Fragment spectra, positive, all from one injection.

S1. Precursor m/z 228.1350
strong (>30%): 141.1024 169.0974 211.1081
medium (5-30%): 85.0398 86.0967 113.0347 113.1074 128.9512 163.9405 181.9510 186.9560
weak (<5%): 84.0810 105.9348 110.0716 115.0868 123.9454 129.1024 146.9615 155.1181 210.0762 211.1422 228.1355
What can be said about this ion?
Likely formula C10H17N3O3 ([M+H]+, ion C10H18N3O3+). Class: Carboxylic acids and derivatives. (p = 0.87). Eluted at 0.7 min.
Ranked candidates for C10H17N3O3 [M+H]+: Cordycedipeptide A, CCC(C)C1NC(=O)C(CC(N)=O)NC1=O (0.39); CC(C)CC1NC(=O)C(CC(N)=O)NC1=O (0.20); not listed (0.41)
Annotated peaks: 85.0398 C3H5N2O+; 86.0967 C5H12N+; 110.0716 C5H8N3+; 113.0347 C4H5N2O2+; 113.1074 C6H13N2+; 141.1024 C7H13N2O+ (C3H5NO2 lost); 169.0974 C8H13N2O2+ (C2H5NO lost); 211.1081 C10H15N2O3+ (NH3 lost); 228.1355 C10H18N3O3+ (precursor)

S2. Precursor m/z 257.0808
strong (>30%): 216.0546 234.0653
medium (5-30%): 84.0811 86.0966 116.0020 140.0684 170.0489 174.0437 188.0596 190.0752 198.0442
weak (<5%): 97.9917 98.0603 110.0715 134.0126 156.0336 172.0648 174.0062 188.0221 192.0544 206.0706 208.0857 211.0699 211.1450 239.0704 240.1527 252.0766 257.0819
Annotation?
Reads as calcium adduct ion (CaC9H17N2O4+). (p = 0.66). Eluted at 1.1 min.

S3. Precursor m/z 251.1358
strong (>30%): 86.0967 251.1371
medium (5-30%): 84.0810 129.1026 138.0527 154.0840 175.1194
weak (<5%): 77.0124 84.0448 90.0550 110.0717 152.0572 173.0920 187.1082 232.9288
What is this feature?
Likely formula C11H20N2O3 ([M+Na]+, ion C11H20N2NaO3+). This ion alone may not settle the call. (p = 0.80). Eluted at 1.1 min.
Annotated peaks: 84.0448 C4H6NO+; 84.0810 C5H10N+; 86.0967 C5H12N+; 90.0550 C3H8NO2+; 129.1026 C6H13N2O+; 138.0527 C5H9NNaO2+; 154.0840 C6H13NNaO2+ (C5H7NO lost); 173.0920 C7H13N2O3+ (C4H7Na lost); 187.1082 C8H15N2O3+ (C3H5Na lost); 251.1371 C11H20N2NaO3+ (precursor)

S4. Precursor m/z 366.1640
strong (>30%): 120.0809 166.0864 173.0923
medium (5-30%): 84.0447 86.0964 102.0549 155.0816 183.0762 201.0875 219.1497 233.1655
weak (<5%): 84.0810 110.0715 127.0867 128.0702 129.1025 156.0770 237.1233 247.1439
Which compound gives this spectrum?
Tentatively Glu-Ala-Phe, CC(NC(=O)C(N)CCC(=O)O)C(=O)NC(Cc1ccccc1)C(=O)O or a related isomer (C17H23N3O6, [M+H]+). (p = 0.52). Eluted at 1.8 min.
Ranked candidates for C17H23N3O6 [M+H]+: Glu-Ala-Phe, CC(NC(=O)C(N)CCC(=O)O)C(=O)NC(Cc1ccccc1)C(=O)O (0.19); Ala-Glu-Phe, CC(N)C(=O)NC(CCC(=O)O)C(=O)NC(Cc1ccccc1)C(=O)O (0.09); not listed (0.72)
Annotated peaks: 84.0447 C4H6NO+; 84.0810 C5H10N+; 86.0964 C5H12N+; 102.0549 C4H8NO2+; 120.0809 C8H10N+; 129.1025 C6H13N2O+; 155.0816 C7H11N2O2+; 166.0864 C9H12NO2+; 173.0923 C7H13N2O3+; 183.0762 C8H11N2O3+; 201.0875 C8H13N2O4+; 219.1497 C13H19N2O+; 233.1655 C14H21N2O+

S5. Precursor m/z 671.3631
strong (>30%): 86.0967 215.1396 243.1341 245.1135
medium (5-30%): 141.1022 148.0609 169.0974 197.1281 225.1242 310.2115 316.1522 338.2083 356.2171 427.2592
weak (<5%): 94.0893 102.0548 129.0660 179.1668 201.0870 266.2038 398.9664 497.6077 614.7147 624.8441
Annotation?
By mass alone: 169.0974 C8H13N2O2+, 86.0967 C5H12N+. Often a marker: 86.0967 (leucine or isoleucine immonium); isomers are possible. No formula scored well. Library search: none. Eluted at 2.2 min.

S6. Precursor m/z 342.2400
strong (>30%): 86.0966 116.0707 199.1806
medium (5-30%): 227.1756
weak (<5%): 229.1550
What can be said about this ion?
Tentatively Ile-Ile-Pro, CCC(C)C(N)C(=O)NC(C(=O)N1CCCC1C(=O)O)C(C)CC or a related isomer (C17H31N3O4, [M+H]+). (p = 0.52). Eluted at 2.2 min.
Ranked candidates for C17H31N3O4 [M+H]+: Ile-Ile-Pro, CCC(C)C(N)C(=O)NC(C(=O)N1CCCC1C(=O)O)C(C)CC (0.25); Ile-Leu-Pro, CCC(C)C(N)C(=O)NC(CC(C)C)C(=O)N1CCCC1C(=O)O (0.08); Leu-Ile-Pro, CCC(C)C(NC(=O)C(N)CC(C)C)C(=O)N1CCCC1C(=O)O (0.05); Leu-Leu-Pro, CC(C)CC(N)C(=O)NC(CC(C)C)C(=O)N1CCCC1C(=O)O (0.05); not listed (0.57)
Annotated peaks: 86.0966 C5H12N+; 116.0707 C5H10NO2+; 199.1806 C11H23N2O+; 227.1756 C12H23N2O2+; 229.1550 C11H21N2O3+

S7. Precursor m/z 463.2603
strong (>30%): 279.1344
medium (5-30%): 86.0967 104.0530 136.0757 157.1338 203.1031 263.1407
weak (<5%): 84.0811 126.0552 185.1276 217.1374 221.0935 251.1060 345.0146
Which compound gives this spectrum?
By mass alone: 157.1338 C8H17N2O+, 86.0967 C5H12N+. Often a marker: 86.0967 (leucine or isoleucine immonium); isomers are possible. No formula scored well. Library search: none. Eluted at 2.3 min.

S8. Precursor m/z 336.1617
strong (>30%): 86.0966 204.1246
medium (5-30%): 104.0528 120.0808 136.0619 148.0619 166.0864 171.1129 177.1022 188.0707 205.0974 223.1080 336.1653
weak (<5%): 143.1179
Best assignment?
By mass alone: 148.0619 C6H6N5+, 136.0619 C5H6N5+, 120.0808 C8H10N+, 86.0966 C5H12N+. Often a marker: 136.0619 (protonated adenine), 120.0808 (phenylalanine immonium), 86.0966 (leucine or isoleucine immonium); isomers are possible. No formula scored well. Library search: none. Eluted at 2.5 min.

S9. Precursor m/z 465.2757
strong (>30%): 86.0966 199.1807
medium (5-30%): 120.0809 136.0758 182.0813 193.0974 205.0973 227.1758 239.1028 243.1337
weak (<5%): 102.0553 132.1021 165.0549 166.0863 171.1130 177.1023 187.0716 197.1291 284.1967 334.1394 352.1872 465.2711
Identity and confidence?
Tentative formulas, best first: C28H37N2O4+ (91% of fragment height). If right, neutral C28H36N2O4, [M+H]+. Assuming C28H37N2O4+: assigned ions: 243.1337 C11H19N2O4+, 239.1028 C11H15N2O4+, 227.1758 C12H23N2O2+, 205.0973 C11H13N2O2+, 199.1807 C11H23N2O+, 193.0974 C10H13N2O2+, 182.0813 C9H12NO3+, 165.0549 C9H9O3+, 136.0758 C8H10NO+, 120.0809 C8H10N+, 86.0966 C5H12N+. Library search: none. Eluted at 2.5 min.

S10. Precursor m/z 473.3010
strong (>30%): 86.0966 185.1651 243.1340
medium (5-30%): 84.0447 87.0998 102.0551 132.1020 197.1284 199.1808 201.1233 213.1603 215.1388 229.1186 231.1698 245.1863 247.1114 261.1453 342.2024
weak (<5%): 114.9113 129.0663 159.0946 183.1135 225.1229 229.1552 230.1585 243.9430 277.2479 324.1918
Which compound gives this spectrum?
Tentative formulas, best first: C27H41N2O5+ (93% of fragment height). Assuming C27H41N2O5+: peaks explained: 261.1453 C11H21N2O5+, 247.1114 C18H15O+, 245.1863 C12H25N2O3+, 243.1340 C11H19N2O4+, 231.1698 C11H23N2O3+, 229.1552 C11H21N2O3+, 229.1186 C10H17N2O4+, 225.1229 C11H17N2O3+, 215.1388 C10H19N2O3+, 213.1603 C11H21N2O2+, 201.1233 C9H17N2O3+, 199.1808 C11H23N2O+, 197.1284 C10H17N2O2+, 185.1651 C10H21N2O+, 132.1020 C6H14NO2+, 102.0551 C4H8NO2+, 86.0966 C5H12N+, 84.0447 C4H6NO+. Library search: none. Eluted at 2.6 min.

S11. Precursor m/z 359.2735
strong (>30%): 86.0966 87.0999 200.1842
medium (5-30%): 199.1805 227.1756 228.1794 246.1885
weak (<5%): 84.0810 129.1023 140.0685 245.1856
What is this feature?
Tentatively Leu-Leu-Ile, CCC(C)C(NC(=O)C(CC(C)C)NC(=O)C(N)CC(C)C)C(=O)O or a related isomer (C18H35N3O4, [M+H]+). The selected precursor is its M+1 isotope peak. (p = 0.50). Eluted at 2.7 min.

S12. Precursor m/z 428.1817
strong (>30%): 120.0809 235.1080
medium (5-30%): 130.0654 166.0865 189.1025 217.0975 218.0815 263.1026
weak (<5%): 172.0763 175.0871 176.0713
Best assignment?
Likely Asp-Phe-Phe, NC(CC(=O)O)C(=O)NC(Cc1ccccc1)C(=O)NC(Cc1ccccc1)C(=O)O or a close isomer (C22H25N3O6, [M+H]+). (p = 0.74). Eluted at 2.8 min.
Ranked candidates for C22H25N3O6 [M+H]+: Asp-Phe-Phe, NC(CC(=O)O)C(=O)NC(Cc1ccccc1)C(=O)NC(Cc1ccccc1)C(=O)O (0.74); not listed (0.26)
Annotated peaks: 120.0809 C8H10N+; 130.0654 C9H8N+; 166.0865 C9H12NO2+; 176.0713 C10H10NO2+; 189.1025 C11H13N2O+; 217.0975 C12H13N2O2+; 218.0815 C12H12NO3+; 235.1080 C12H15N2O3+; 263.1026 C13H15N2O4+

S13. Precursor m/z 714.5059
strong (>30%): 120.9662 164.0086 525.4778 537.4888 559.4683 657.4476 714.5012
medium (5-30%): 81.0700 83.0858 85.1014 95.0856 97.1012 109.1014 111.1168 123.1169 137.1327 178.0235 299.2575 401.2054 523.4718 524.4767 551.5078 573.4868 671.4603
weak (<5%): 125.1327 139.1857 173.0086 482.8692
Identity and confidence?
Composition C37H74NNaO8P+; not identified further. Class: Glycerophospholipids. (p = 0.97). Eluted at 5.2 min.
Annotated peaks: 81.0700 C6H9+; 83.0858 C6H11+; 85.1014 C6H13+; 95.0856 C7H11+; 97.1012 C7H13+; 109.1014 C8H13+; 111.1168 C8H15+; 123.1169 C9H15+; 125.1327 C9H17+; 137.1327 C10H17+; 164.0086 C2H8NNaO4P+; 178.0235 C3H10NNaO4P+; 299.2575 C18H35O3+; 401.2054 C18H35NaO6P+; 537.4888 C34H65O4+; 559.4683 C34H64NaO4+; 573.4868 C35H66NaO4+; 657.4476 C34H67NaO8P+ (C3H7N lost); 671.4603 C35H69NaO8P+ (C2H5N lost); 714.5012 C37H74NNaO8P+ (precursor)

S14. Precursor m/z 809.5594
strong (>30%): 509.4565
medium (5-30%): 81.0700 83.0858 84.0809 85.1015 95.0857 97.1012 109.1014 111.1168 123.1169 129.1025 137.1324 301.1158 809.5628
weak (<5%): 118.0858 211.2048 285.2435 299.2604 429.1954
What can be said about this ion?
By mass alone: 137.1324 C10H17+, 129.1025 C6H13N2O+, 123.1169 C9H15+, 111.1168 C8H15+, 109.1014 C8H13+, 97.1012 C7H13+, 95.0857 C7H11+, 85.1015 C6H13+, 84.0809 C5H10N+, 83.0858 C6H11+, 81.0700 C6H9+. No formula scored well. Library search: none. Eluted at 5.3 min.

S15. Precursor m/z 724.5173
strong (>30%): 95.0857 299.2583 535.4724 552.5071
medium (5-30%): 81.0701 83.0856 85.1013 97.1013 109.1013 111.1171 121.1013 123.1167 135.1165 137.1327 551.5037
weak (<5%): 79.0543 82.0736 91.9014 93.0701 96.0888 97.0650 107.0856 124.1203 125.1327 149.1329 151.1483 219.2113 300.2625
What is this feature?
Tentative composition C38H76O10P+. Eluted at 5.5 min.

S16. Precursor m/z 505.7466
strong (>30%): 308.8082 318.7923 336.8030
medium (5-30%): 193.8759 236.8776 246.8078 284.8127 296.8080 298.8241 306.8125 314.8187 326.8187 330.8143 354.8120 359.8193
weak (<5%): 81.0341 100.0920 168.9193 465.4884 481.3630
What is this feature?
Likely inorganic or metal-containing ion. (p = 0.80). Eluted at 7.8 min.

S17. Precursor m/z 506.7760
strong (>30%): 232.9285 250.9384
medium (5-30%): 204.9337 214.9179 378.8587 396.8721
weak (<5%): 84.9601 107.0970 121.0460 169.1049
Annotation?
Likely inorganic or metal-containing ion. (p = 0.80). Eluted at 7.9 min.

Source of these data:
Species: Bacillus subtilis
MS platform: Q Exactive
Preparation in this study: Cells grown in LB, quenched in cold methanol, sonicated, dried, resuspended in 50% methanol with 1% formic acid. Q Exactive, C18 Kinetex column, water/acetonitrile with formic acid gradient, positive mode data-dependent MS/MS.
Dataset: Bacillus-Fungus interaction IV
